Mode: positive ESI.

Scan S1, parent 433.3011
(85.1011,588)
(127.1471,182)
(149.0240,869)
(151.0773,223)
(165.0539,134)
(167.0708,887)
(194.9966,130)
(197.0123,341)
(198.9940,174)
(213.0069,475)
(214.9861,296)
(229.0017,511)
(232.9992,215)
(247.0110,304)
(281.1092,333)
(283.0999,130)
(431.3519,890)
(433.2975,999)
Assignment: No confident match or formula. Eluted at 7.9 min.

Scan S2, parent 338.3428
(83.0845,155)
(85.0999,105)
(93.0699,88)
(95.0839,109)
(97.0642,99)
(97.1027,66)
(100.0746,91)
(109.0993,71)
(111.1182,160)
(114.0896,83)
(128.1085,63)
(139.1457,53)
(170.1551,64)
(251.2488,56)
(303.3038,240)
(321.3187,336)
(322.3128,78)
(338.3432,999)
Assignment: Composition C22H44NO+; not identified further. This scan alone may not settle the call. Eluted at 7.9 min.

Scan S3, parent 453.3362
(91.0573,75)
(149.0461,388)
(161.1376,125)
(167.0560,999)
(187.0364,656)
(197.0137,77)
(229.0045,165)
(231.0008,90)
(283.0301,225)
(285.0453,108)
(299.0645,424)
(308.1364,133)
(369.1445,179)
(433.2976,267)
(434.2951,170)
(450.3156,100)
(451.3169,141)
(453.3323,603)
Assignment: Reads as siloxane background ion. Estimated probability 0.95. Eluted at 7.9 min.

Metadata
Acquired on: maXis
Run type: blank
Study: AMG 500 09202016
Keywords: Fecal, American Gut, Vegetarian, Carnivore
